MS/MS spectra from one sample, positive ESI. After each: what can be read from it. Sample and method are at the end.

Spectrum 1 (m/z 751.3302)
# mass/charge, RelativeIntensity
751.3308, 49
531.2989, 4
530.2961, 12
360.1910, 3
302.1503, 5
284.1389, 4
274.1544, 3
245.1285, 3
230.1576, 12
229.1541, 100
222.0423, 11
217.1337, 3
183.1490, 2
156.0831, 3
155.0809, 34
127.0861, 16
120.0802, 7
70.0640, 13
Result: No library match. Formula: undetermined. Small ions: 155.0809 C7H11N2O2+, 127.0861 C6H11N2O+, 120.0802 C8H10N+. Retention time: 7.4 min.

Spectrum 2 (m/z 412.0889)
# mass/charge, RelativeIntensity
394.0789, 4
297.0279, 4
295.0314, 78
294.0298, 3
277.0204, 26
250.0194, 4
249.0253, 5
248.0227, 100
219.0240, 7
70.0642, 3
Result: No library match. Tentative formulas, best first: C21H15N3NaO5+ (90% of fragment height). Retention time: 7.1 min.

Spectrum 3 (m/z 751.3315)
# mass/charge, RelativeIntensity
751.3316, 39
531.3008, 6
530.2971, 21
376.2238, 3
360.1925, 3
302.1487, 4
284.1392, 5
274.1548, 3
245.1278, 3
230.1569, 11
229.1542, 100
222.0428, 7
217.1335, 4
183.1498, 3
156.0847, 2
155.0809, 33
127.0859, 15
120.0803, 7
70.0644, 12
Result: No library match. Formula: undetermined. Small ions: 155.0809 C7H11N2O2+, 127.0859 C6H11N2O+, 120.0803 C8H10N+, 70.0644 C4H8N+. Retention time: 7.4 min.

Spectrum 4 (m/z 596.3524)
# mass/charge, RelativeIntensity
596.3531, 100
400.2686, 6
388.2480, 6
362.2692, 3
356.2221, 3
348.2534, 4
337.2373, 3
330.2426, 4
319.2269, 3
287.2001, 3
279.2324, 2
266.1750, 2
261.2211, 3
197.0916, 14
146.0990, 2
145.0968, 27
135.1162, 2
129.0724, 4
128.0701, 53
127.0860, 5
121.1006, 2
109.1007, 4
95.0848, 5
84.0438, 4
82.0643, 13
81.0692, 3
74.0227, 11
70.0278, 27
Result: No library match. Formula: undetermined. Small ions: 145.0968 C6H13N2O2+, 128.0701 C6H10NO2+, 127.0860 C6H11N2O+, 109.1007 C8H13+, 95.0848 C7H11+, 84.0438 C4H6NO+, 82.0643 C5H8N+, 81.0692 C6H9+. Retention time: 8.6 min.

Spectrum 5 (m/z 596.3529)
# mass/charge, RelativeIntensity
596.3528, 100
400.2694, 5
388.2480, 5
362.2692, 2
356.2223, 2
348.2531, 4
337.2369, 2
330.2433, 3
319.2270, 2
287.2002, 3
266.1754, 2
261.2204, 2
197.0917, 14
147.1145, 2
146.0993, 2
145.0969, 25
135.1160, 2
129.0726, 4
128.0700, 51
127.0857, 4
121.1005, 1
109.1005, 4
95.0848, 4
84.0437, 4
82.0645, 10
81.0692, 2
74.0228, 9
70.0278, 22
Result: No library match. Formula: undetermined. Small ions: 145.0969 C6H13N2O2+, 128.0700 C6H10NO2+, 127.0857 C6H11N2O+, 109.1005 C8H13+, 95.0848 C7H11+, 84.0437 C4H6NO+, 82.0645 C5H8N+, 74.0228 C2H4NO2+. Retention time: 8.5 min.

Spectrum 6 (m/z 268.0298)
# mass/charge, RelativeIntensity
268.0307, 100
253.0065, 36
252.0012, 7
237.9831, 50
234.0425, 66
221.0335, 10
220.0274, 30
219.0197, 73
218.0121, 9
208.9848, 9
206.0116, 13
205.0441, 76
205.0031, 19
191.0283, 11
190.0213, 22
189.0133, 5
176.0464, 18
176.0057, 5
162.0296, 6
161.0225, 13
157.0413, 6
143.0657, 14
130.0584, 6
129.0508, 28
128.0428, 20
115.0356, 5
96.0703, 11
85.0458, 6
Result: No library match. Formula: undetermined. Losses from the precursor: H2S to 234.0425, CH4S to 220.0274. Retention time: 7.5 min.

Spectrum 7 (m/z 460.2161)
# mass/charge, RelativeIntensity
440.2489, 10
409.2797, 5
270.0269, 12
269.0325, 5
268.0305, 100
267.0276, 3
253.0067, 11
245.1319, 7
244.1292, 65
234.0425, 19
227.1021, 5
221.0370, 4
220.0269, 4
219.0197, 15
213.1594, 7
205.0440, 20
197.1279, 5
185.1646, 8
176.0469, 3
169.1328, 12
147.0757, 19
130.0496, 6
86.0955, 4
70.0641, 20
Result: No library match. Formula: undetermined. Small ions: 169.1328 C9H17N2O+, 147.0757 C5H11N2O3+, 130.0496 C5H8NO3+. Retention time: 7.3 min.

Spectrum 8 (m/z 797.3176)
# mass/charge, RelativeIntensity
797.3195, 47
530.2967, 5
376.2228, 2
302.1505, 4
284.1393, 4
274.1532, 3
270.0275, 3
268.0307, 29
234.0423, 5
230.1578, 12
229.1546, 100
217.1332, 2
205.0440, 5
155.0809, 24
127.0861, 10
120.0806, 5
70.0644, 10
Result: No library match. Formula: undetermined. Small ions: 155.0809 C7H11N2O2+, 127.0861 C6H11N2O+, 120.0806 C8H10N+, 70.0644 C4H8N+. Retention time: 8.2 min.

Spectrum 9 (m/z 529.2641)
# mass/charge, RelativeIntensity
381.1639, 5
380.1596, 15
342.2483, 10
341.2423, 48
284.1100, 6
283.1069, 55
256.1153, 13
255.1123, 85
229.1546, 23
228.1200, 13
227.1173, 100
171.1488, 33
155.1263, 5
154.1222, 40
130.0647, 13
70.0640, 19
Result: Best ion formula, uncertain: C27H37N4O7+. This ion alone may not settle the call. Retention time: 7.2 min.
Assigned peaks: 380.1596: C21H22N3O4+; 283.1069: C16H15N2O3+; 255.1123: C15H15N2O2+; 229.1546: C11H21N2O3+; 227.1173: C14H15N2O+; 171.1488: C9H19N2O+; 154.1222: C9H16NO+; 130.0647: C9H8N+; 70.0640: C4H8N+

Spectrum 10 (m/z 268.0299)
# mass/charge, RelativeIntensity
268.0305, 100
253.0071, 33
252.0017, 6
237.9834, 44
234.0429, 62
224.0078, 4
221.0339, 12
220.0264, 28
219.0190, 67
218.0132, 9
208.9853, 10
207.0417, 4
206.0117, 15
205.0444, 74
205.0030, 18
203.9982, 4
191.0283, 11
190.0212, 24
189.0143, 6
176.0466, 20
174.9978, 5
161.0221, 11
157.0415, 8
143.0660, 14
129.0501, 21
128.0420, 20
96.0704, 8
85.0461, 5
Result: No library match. Formula: undetermined. Losses from the precursor: H2S to 234.0429, CH4S to 220.0264. Retention time: 7.4 min.

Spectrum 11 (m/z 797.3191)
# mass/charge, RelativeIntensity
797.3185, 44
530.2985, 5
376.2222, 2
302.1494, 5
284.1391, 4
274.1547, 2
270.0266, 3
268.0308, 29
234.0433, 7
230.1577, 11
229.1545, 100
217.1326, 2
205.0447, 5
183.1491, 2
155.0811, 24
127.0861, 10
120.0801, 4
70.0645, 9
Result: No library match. Formula: undetermined. Small ions: 155.0811 C7H11N2O2+, 127.0861 C6H11N2O+, 70.0645 C4H8N+. Retention time: 8.2 min.

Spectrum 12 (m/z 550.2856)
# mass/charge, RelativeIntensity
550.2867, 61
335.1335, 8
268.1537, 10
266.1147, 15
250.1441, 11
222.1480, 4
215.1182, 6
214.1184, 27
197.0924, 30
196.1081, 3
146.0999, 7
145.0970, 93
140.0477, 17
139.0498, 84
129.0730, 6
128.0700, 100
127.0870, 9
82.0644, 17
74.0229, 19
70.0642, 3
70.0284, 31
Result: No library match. Formula: undetermined. Small ions: 145.0970 C6H13N2O2+, 139.0498 C6H7N2O2+, 128.0700 C6H10NO2+, 82.0644 C5H8N+, 74.0229 C2H4NO2+, 70.0284 C3H4NO+. Retention time: 7.5 min.

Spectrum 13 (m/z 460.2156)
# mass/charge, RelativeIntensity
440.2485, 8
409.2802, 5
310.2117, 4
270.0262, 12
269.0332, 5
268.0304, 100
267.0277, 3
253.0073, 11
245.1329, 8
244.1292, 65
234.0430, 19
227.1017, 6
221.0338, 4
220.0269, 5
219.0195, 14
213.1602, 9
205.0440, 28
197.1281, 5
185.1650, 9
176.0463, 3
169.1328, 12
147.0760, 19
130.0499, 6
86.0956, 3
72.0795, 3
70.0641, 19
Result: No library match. Formula: undetermined. Small ions: 169.1328 C9H17N2O+, 147.0760 C5H11N2O3+. Retention time: 7.3 min.

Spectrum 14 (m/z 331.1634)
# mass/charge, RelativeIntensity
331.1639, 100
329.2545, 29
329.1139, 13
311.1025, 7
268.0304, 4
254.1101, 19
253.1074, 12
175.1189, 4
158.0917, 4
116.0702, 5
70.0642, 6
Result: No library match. Formula: undetermined. Small ions: 158.0917 C6H12N3O2+, 116.0702 C5H10NO2+. Retention time: 7.5 min.

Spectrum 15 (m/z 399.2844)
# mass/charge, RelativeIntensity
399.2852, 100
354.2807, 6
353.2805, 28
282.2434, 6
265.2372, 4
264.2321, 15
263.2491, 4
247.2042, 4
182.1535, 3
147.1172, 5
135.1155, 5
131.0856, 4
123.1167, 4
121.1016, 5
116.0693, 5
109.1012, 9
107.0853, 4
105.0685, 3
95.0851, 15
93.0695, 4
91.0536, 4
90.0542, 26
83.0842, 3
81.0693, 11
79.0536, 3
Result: Likely formula C21H38N2O5 ([M+H]+, ion C21H39N2O5+). Class: Carboxylic acids and derivatives. Retention time: 7.4 min.
Assigned peaks: 399.2852: C21H39N2O5+ (precursor); 264.2321: C17H30NO+; 247.2042: C17H27O+; 182.1535: C11H20NO+; 147.1172: C11H15+; 135.1155: C10H15+; 131.0856: C10H11+; 123.1167: C9H15+; 121.1016: C9H13+; 116.0693: C5H10NO2+; 109.1012: C8H13+; 107.0853: C8H11+; 105.0685: C8H9+; 95.0851: C7H11+; 93.0695: C7H9+; 91.0536: C7H7+; 90.0542: C3H8NO2+; 81.0693: C6H9+; 79.0536: C6H7+

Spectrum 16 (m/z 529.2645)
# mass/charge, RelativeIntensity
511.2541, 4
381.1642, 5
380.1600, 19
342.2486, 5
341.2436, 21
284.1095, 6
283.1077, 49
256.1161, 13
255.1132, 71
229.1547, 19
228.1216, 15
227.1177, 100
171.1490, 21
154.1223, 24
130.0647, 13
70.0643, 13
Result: Best ion formula, uncertain: C27H37N4O7+. This ion alone may not settle the call. Retention time: 7.2 min.
Assigned peaks: 511.2541: C27H35N4O6+ (H2O lost); 229.1547: C11H21N2O3+; 227.1177: C14H15N2O+; 171.1490: C9H19N2O+; 154.1223: C9H16NO+; 130.0647: C9H8N+; 70.0643: C4H8N+

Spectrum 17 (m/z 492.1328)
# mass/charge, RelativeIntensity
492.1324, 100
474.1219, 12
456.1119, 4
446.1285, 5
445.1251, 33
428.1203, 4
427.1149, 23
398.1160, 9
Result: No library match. Formula: undetermined. Losses from the precursor: H2O to 474.1219, 2 H2O to 456.1119. Retention time: 7.4 min.

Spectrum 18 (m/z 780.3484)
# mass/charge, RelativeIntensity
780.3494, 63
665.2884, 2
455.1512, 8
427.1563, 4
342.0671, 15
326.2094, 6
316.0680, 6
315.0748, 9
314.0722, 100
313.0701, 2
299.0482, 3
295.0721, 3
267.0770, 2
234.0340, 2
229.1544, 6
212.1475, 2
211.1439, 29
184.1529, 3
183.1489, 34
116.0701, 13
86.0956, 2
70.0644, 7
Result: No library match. Formula: undetermined. Small ions: 116.0701 C5H10NO2+, 70.0644 C4H8N+. Retention time: 8.1 min.

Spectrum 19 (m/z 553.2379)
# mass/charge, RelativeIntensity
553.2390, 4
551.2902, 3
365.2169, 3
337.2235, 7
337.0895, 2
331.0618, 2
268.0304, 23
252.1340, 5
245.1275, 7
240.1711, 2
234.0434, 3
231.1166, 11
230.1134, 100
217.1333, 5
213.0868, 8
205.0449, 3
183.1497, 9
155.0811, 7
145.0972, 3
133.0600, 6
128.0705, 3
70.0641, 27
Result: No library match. Tentative formulas, best first: C26H37N2O11+ (74% of fragment height). Small ions: 155.0811 C7H11N2O2+. Retention time: 7.5 min.

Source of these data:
Organism: Burkholderia cenocepacia
MS platform: impact II
Preparation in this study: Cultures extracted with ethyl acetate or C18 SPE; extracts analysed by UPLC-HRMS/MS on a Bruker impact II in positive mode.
Method: positive mode, impact II
Genotype: wild type
Strain: J2315
Medium: M9 minimal medium
Extract: C18 SPE
Project: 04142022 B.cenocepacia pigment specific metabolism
